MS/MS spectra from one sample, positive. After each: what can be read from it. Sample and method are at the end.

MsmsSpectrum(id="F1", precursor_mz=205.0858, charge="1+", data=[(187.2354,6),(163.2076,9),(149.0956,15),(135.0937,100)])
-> Composition C12H13O3+; not identified further. This scan alone may not settle the call. Much of the strong signal is not assigned to this ion. Retention 16.6 min.

MsmsSpectrum(id="F2", precursor_mz=341.2800, data=[(341.2804,41,"C19H37N2O3+ precursor"),(299.2579,3),(285.1628,11),(284.1491,3),(241.1349,3),(214.1798,18,"C12H24NO2+"),(183.1489,98,"C10H19N2O+"),(169.1335,10,"C9H17N2O+"),(168.1380,15,"C10H18NO+"),(155.1541,9,"C9H19N2+"),(150.0660,2),(149.0595,2),(138.1276,100,"C9H16N+"),(135.0802,2),(127.0867,4,"C6H11N2O+"),(126.0913,16,"C7H12NO+"),(123.1168,21,"C9H15+"),(121.1011,11,"C9H13+"),(112.0757,19,"C6H10NO+"),(99.0917,12,"C5H11N2+"),(96.0808,3),(93.0700,2)])
-> Ion formula probably C19H37N2O3+. Estimated probability 0.63. Retention 16.7 min.

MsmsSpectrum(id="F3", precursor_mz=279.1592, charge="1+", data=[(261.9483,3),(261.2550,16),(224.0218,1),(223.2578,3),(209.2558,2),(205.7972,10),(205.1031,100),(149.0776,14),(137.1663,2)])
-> Composition C16H23O4+; not identified further. This scan alone may not settle the call. Retention 16.0 min.

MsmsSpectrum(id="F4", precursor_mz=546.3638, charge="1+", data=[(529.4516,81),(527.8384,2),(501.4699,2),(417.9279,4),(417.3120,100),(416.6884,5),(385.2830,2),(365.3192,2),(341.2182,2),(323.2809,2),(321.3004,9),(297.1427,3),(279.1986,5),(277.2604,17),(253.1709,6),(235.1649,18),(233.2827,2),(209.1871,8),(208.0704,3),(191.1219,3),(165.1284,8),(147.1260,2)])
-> Composition C28H52NO9+; not identified further. This scan alone may not settle the call. Much of the strong signal is not assigned to this ion. Retention 16.7 min.

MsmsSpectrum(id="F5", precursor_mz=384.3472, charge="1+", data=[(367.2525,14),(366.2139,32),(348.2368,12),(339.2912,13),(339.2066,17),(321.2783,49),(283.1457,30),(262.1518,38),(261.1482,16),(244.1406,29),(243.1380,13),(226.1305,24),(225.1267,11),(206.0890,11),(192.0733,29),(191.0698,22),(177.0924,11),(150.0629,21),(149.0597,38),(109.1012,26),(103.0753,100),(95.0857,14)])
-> Ion formula probably C23H46NO3+. This scan alone may not settle the call. Retention 16.5 min.

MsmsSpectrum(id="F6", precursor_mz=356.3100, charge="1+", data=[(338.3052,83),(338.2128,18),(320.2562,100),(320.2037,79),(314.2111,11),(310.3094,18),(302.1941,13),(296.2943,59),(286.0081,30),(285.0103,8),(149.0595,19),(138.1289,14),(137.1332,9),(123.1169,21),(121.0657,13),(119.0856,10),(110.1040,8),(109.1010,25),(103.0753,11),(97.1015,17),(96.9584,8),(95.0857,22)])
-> Low-mass fragments fit 137.1332 C10H17+, 123.1169 C9H15+, 121.0657 C8H9O+, 119.0856 C9H11+, 109.1010 C8H13+, 97.1015 C7H13+, 95.0857 C7H11+. Retention 16.5 min.

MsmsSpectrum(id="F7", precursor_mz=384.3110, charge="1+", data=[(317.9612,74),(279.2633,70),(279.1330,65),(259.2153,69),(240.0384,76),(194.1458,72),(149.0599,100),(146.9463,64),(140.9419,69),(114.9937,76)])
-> Ion formula probably C22H42NO4+. This scan alone may not settle the call. Much of the strong signal is not assigned to this ion. Retention 16.0 min.

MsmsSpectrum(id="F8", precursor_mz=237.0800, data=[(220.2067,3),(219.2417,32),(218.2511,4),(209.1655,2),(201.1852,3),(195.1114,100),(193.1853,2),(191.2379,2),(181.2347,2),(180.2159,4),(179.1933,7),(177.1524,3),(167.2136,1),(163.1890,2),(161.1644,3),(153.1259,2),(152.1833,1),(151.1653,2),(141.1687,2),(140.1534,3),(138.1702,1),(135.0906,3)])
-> Ion formula probably C10H13N4OS+. This scan alone may not settle the call. Much of the strong signal is not assigned to this ion. Retention 16.3 min.

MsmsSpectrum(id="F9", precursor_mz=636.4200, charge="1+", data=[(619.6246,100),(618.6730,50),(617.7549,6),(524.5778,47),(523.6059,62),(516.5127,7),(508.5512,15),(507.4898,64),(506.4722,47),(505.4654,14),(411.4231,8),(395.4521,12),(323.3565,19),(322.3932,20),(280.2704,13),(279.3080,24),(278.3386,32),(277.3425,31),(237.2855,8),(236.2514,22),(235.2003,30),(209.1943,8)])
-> Ion formula probably C32H60NO11+. What was isolated is the M+2 isotope of that ion. Retention 16.1 min.

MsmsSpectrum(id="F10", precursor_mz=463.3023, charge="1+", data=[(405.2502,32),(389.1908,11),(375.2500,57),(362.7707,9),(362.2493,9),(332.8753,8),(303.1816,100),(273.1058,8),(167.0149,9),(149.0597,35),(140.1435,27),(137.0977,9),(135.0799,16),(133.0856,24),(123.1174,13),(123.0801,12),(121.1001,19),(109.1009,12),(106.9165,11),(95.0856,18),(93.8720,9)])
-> Low-mass fragments fit 140.1435 C9H18N+, 123.1174 C9H15+, 109.1009 C8H13+, 95.0856 C7H11+. Retention 16.5 min.

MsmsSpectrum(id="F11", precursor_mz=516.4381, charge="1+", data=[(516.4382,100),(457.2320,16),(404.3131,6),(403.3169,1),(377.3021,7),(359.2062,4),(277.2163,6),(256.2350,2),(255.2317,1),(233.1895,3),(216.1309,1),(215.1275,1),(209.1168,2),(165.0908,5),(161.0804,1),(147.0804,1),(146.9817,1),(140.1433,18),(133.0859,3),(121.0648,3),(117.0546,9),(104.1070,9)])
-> Low-mass fragments fit 140.1433 C9H18N+, 117.0546 C5H9O3+, 104.1070 C5H14NO+. Commonly read as 104.1070 (choline), though other structures fit. Retention 16.4 min.

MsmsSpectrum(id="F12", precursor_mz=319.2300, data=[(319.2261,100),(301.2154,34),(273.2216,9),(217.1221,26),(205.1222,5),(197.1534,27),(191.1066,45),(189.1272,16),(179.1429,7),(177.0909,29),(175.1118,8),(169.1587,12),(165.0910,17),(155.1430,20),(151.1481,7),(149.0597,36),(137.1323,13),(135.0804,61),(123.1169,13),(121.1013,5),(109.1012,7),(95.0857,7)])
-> Low-mass fragments fit 109.1012 C8H13+, 95.0857 C7H11+. Retention 16.7 min.

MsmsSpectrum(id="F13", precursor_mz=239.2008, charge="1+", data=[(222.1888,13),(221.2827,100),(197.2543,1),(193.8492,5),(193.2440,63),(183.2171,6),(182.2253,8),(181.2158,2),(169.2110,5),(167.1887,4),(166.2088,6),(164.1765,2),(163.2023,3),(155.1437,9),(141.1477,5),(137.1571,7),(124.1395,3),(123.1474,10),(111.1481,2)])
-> Ion formula probably C15H27O2+. This scan alone may not settle the call. Much of the strong signal is not assigned to this ion. Retention 16.2 min.

MsmsSpectrum(id="F14", precursor_mz=548.3700, data=[(419.2172,6,"C20H36O7P+"),(418.2150,3),(279.2223,10),(278.2193,13),(277.2162,9,"C18H29O2+"),(237.1206,3),(235.1975,3),(235.1148,3),(234.1949,6),(233.1890,5,"C16H25O+"),(210.1200,4),(209.1164,5,"C12H17O3+"),(166.0944,9),(165.0908,11,"C10H13O2+"),(148.0678,4),(147.0800,3),(147.0649,8,"C6H11O4+"),(122.0680,4),(121.0646,10,"C8H9O+"),(105.0430,11),(104.0423,24),(103.0389,100,"C4H7O3+")])
-> Ion formula probably C28H55NO7P+. This scan alone may not settle the call. Estimated probability 0.68. Retention 16.9 min.

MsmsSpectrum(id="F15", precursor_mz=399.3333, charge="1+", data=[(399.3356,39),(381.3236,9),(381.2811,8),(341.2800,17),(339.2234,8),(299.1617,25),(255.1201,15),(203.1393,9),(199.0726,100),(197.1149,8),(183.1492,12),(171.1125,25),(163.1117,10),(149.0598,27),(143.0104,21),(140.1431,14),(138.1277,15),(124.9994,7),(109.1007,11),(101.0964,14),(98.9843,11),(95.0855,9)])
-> Low-mass fragments fit 140.1431 C9H18N+, 138.1277 C9H16N+, 109.1007 C8H13+, 95.0855 C7H11+. Retention 17.0 min.

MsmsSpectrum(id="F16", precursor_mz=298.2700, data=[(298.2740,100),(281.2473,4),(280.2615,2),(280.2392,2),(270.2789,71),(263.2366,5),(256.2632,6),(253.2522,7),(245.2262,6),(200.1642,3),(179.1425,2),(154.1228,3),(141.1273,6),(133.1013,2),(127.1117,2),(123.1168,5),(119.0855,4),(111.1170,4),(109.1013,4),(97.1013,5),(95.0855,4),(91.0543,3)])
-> Low-mass fragments fit 97.1013 C7H13+, 95.0855 C7H11+. Retention 16.2 min.

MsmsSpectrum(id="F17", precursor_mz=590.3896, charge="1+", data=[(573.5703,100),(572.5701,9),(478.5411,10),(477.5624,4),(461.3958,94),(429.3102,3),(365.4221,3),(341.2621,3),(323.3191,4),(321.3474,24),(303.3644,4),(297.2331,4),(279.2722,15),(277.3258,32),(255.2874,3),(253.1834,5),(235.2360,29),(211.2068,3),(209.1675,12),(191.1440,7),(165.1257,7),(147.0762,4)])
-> Composition C30H56NO10+; not identified further. This scan alone may not settle the call. Much of the strong signal is not assigned to this ion. Retention 16.3 min.

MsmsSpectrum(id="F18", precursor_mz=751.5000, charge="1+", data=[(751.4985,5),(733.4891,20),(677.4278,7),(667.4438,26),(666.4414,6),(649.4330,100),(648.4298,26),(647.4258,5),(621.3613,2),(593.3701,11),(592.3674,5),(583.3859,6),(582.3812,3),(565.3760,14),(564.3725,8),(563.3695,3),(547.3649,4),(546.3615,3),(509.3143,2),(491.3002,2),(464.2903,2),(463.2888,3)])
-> Neutral losses: H2O to 733.4891. Tentative formulas, best first: C41H72N2O8P+ 0.44. Retention 16.9 min.

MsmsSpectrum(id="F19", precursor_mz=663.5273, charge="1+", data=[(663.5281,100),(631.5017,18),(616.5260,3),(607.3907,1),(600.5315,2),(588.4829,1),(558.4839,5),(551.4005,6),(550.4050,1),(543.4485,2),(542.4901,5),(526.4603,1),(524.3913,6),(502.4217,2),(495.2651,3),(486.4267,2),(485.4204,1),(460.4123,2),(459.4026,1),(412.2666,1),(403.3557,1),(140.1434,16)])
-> Neutral losses: CH4O to 631.5017. Low-mass fragments fit 140.1434 C9H18N+. Retention 16.2 min.

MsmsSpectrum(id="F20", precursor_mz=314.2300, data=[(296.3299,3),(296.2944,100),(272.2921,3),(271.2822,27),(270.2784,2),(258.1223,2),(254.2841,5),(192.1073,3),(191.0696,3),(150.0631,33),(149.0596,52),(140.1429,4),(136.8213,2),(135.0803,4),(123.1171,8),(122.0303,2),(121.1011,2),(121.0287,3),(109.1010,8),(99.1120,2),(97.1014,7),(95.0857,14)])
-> Low-mass fragments fit 109.1010 C8H13+, 97.1014 C7H13+, 95.0857 C7H11+. Retention 16.3 min.

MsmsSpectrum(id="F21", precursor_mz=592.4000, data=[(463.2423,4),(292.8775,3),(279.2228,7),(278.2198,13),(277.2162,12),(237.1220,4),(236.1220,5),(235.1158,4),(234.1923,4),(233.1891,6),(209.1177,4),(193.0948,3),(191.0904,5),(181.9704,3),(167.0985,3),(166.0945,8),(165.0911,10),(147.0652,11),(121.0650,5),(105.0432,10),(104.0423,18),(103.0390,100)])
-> Ion C30H56NO10+, likely [M+NH4]+ of C30H52O10; structure open. What was isolated is the M+2 isotope of that ion. Estimated probability 0.74. Retention 16.4 min.

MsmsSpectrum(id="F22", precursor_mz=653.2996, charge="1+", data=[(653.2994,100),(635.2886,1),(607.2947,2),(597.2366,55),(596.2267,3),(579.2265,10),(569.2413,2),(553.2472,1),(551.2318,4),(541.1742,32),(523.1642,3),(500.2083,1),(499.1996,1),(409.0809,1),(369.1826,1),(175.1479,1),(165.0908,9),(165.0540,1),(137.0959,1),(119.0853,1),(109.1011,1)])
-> Neutral losses: C4H8 to 597.2366. Tentative formulas, best first: C29H49O16+ 0.85. The first would be C29H48O16 as [M+H]+. If C29H49O16+: assigned ions: 597.2366 C25H41O16+, 579.2265 C25H39O15+, 569.2413 C24H41O15+, 551.2318 C24H39O14+, 541.1742 C21H33O16+, 523.1642 C21H31O15+, 165.0908 C10H13O2+. Retention 16.9 min.

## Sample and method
Organism or sample type: Homo sapiens
Acquired on: LTQ Orbitrap Velos
Preparation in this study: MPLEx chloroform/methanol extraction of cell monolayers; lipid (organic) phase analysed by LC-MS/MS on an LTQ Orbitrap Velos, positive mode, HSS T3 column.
Run details: time: 12 h; treatment: mock infection; method: lipidomics LC-MS/MS positive mode, HSS T3 column, LTQ Orbitrap Velos; material: primary human airway epithelial cells
Project: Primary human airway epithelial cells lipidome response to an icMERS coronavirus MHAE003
